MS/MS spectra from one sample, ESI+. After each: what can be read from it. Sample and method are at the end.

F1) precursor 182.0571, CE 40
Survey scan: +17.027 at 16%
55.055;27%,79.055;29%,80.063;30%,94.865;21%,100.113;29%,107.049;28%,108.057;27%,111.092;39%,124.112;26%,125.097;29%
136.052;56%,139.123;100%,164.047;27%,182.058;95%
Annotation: Best ion formula, uncertain: C7H8N3O3+. This scan alone may not settle the call. RT 14.5 min.

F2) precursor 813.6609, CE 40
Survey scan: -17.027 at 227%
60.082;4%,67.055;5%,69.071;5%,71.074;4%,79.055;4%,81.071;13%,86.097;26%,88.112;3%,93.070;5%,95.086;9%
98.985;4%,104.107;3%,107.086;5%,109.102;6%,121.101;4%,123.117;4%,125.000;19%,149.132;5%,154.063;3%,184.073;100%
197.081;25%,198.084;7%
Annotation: Fragments with one fitting formula: 109.102 C8H13+, 107.086 C8H11+, 95.086 C7H11+, 86.097 C5H12N+, 81.071 C6H9+, 67.055 C5H7+. RT 14.5 min.

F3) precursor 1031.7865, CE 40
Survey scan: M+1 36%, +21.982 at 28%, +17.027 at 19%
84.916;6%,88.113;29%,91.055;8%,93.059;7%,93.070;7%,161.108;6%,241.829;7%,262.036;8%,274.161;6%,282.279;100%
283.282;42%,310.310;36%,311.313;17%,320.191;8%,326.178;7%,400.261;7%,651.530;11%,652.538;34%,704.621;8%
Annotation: Fragments with one fitting formula: 161.108 C10H13N2+, 93.070 C7H9+, 91.055 C7H7+, 88.113 C5H14N+. RT 14.5 min.

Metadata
Source: Mus musculus
MS platform: Thermo Q Exactive Plus Orbitrap
Run details: genotype: Fgf21 floxed control (wild type); method: positive ion mode, reversed phase C18; material: heart; treatment: sham surgery (control); time: 3 days post-surgery; chromatography: Reversed phase; ACQUITY UPLC CSH C18 (100 x 2.1mm,1.7um)
Project: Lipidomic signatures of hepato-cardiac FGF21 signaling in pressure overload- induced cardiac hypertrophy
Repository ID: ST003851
